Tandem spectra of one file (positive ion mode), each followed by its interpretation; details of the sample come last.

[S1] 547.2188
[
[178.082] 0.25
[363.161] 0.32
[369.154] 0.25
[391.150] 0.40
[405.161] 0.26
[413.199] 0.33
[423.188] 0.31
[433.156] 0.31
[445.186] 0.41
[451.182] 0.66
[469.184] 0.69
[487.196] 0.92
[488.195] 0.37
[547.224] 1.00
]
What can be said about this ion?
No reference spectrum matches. No formula scored well. Losses from the precursor: C2H4O2 to 487.196. RT 4.1 min.

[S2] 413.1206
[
[147.042] 0.07 <C9H7O2+>
[148.056] 0.14
[165.051] 0.07
[192.044] 0.24
[205.123] 0.08
[207.066] 1.00 <C11H11O4+>
[208.056] 0.13
[237.102] 0.07
[297.005] 0.08
[310.097] 0.08
[359.257] 0.08
[401.827] 0.09
[411.193] 0.08
[411.246] 0.09
]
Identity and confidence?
Best ion formula, uncertain: C22H21O8+. This ion alone may not settle the call. RT 4.2 min.

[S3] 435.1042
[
[175.975] 0.03
[202.140] 0.04
[222.979] 0.04
[229.049] 1.00 <C13H9O4+>
[230.050] 0.15
[233.116] 0.04
[247.056] 0.11 <C11H12NaO5+>
[278.060] 0.04
[294.084] 0.03
[338.065] 0.03
[349.157] 0.03
[354.070] 0.04
[372.035] 0.03
[374.756] 0.03
]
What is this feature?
Composition C22H20NaO8+; not identified further. This scan alone may not settle the call. RT 4.2 min.

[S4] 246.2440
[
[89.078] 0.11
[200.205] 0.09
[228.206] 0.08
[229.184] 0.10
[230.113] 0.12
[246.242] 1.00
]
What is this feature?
Best ion formula, uncertain: C14H32NO2+. RT 4.2 min.

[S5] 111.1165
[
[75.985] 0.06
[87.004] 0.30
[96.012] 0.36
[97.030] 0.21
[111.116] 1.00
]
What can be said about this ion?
Best ion formula, uncertain: C8H15+. RT 4.3 min.

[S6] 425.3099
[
[99.085] 0.30
[117.090] 1.00 <C6H13O2+>
[147.047] 0.14
[175.135] 0.54
[176.131] 0.23
[233.138] 0.10 <C11H21O5+>
[233.173] 0.35 <C12H25O4+>
[237.115] 0.08
[264.093] 0.09
[266.172] 0.11
[339.252] 0.12 <C20H35O4+>
[367.283] 0.10
[410.145] 0.11
[425.310] 0.50 <C21H45O8+ precursor>
]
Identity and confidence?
Likely PPG (7), CC(O)COC(C)COC(C)COC(C)COC(C)COC(C)COC(C)CO (C21H44O8, [M+H]+). RT 4.3 min.
Structure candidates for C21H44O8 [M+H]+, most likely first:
  83% PPG (7), CC(O)COC(C)COC(C)COC(C)COC(C)COC(C)COC(C)CO
  6% CC(O)COCC(C)OCC(C)OCC(C)OCC(C)OCC(C)OCC(C)O
  11% other

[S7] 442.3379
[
[89.060] 0.07 <C4H9O2+>
[117.090] 0.35 <C6H13O2+>
[175.133] 0.52 <C9H19O3+>
[176.138] 0.12
[233.173] 0.19 <C12H25O4+>
[233.198] 0.11
[249.214] 0.06
[292.214] 0.06
[378.033] 0.07
[425.310] 1.00 <C21H45O8+>
[426.318] 0.19
[427.317] 0.10
[435.275] 0.06
[442.338] 0.18 <C21H48NO8+ precursor>
]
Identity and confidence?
Tentatively PPG (7), CC(O)COC(C)COC(C)COC(C)COC(C)COC(C)COC(C)CO or a related isomer (C21H44O8, [M+NH4]+). RT 4.3 min.
Structure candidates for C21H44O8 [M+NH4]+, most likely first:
  22% PPG (7), CC(O)COC(C)COC(C)COC(C)COC(C)COC(C)COC(C)CO
  10% OCCCOCCCOCCCOCCCOCCCOCCCOCCCO
  5% CC(O)COCC(C)OCC(C)OCC(C)OCC(C)OCC(C)OCC(C)O
  63% other

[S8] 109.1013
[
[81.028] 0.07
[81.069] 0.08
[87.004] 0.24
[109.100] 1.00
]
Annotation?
Best ion formula, uncertain: C8H13+. RT 4.3 min.

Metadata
Organism or sample type: Citrus medica
Acquired on: maXis 4G
Run details: strain: Citron; material: leaf; extract: ethanol
Dataset: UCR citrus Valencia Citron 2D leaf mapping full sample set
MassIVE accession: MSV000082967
